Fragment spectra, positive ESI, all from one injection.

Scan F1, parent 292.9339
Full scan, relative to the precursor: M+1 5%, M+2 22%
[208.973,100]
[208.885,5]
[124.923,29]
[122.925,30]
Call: Reads as inorganic or metal-containing ion. Observed at 75 s. Collision energy 40.

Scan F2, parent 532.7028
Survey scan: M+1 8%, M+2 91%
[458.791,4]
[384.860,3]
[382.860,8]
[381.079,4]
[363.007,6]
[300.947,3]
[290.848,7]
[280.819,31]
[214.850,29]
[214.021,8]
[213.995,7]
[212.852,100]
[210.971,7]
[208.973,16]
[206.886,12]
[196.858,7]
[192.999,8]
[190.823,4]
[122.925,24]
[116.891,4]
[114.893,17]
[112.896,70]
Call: Reads as inorganic or metal-containing ion. Observed at 76 s. Collision energy 40.

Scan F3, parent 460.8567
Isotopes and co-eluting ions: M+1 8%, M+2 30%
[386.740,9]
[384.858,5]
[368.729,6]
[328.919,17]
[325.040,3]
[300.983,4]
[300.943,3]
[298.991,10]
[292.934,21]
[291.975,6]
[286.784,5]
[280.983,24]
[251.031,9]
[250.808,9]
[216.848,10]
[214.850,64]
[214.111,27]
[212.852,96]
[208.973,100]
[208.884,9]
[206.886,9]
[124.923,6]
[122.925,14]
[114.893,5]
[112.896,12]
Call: Reads as inorganic or metal-containing ion. Observed at 76 s. Collision energy 40.

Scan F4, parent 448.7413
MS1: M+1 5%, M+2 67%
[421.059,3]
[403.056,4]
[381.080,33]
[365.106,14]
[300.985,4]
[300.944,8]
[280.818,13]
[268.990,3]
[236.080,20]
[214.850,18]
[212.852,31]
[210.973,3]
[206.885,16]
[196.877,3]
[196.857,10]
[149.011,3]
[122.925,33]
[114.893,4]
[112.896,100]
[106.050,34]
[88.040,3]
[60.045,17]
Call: Small ions: 106.050 C3H8NO3+, 60.045 C2H6NO+. No confident formula. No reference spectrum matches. Observed at 76 s. Collision energy 40.

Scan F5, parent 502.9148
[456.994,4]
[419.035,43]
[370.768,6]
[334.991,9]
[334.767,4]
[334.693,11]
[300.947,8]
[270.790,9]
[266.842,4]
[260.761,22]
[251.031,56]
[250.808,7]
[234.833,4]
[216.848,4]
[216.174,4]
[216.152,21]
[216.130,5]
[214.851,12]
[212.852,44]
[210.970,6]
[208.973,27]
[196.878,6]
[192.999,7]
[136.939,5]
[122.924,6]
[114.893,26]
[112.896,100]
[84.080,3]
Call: Reads as inorganic or metal-containing ion. The spectrum may be mixed. Observed at 75 s. Collision energy 40.

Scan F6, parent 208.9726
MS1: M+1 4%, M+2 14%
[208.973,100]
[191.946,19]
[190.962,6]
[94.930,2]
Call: Reads as inorganic or metal-containing ion. Observed at 76 s. Collision energy 40.

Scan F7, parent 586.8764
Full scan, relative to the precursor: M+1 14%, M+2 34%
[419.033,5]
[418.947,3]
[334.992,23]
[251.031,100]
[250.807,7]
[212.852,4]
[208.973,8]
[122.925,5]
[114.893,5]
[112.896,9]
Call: Reads as inorganic or metal-containing ion. Observed at 75 s. Collision energy 40.

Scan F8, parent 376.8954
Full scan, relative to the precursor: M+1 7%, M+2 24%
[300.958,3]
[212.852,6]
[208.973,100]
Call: Reads as inorganic or metal-containing ion. Observed at 75 s. Collision energy 40.

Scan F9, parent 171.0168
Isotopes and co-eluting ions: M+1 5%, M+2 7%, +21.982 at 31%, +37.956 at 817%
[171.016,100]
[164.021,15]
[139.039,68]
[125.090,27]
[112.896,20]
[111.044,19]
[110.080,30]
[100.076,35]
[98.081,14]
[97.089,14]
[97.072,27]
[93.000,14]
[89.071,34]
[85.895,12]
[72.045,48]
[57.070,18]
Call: Ion formula C4H8KN2O3+; adduct and structure open. This ion alone may not settle the call. Observed at 75 s. Collision energy 40.

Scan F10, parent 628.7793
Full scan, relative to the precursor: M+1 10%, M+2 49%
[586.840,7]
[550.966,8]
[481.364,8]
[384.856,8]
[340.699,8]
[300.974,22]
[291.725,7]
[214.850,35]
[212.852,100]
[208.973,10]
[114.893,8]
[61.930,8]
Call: Reads as inorganic or metal-containing ion. Observed at 76 s. Collision energy 40.

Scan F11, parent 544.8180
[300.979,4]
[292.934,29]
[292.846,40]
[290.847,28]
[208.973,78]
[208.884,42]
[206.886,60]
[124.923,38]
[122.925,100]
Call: Reads as inorganic or metal-containing ion. The spectrum may be mixed. Observed at 75 s. Collision energy 40.

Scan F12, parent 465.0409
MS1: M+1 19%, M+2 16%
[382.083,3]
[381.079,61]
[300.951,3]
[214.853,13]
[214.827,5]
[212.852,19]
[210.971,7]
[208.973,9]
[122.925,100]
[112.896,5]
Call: Reads as inorganic or metal-containing ion. Observed at 75 s. Collision energy 40.

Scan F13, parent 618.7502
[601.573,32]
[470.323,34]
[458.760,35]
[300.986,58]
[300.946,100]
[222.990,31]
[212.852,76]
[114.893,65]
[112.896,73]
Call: Reads as inorganic or metal-containing ion. Observed at 76 s. Collision energy 40.

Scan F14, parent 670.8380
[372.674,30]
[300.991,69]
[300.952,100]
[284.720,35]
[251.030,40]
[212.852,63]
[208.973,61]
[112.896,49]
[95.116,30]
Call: Reads as inorganic or metal-containing ion. Observed at 75 s. Collision energy 40.

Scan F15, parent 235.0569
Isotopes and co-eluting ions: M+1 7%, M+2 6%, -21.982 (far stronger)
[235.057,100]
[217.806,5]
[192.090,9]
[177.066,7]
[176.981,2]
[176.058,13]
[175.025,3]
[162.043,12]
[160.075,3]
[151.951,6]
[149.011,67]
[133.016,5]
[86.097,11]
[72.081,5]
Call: No confident formula. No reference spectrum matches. Observed at 75 s. Collision energy 40.

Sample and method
Organism: Triticum aestivum
Acquired on: Thermo Q Exactive HF-X Orbitrap
Sample: method: positive polarity, C18; extract: 80% methanol; strain: Zhoumai 22; material: grain; cultivar: ZM22; chromatography: Reversed phase; Thermo Hypersil GOLD C18 (100 x 2.1mm, 1.9um)
Project: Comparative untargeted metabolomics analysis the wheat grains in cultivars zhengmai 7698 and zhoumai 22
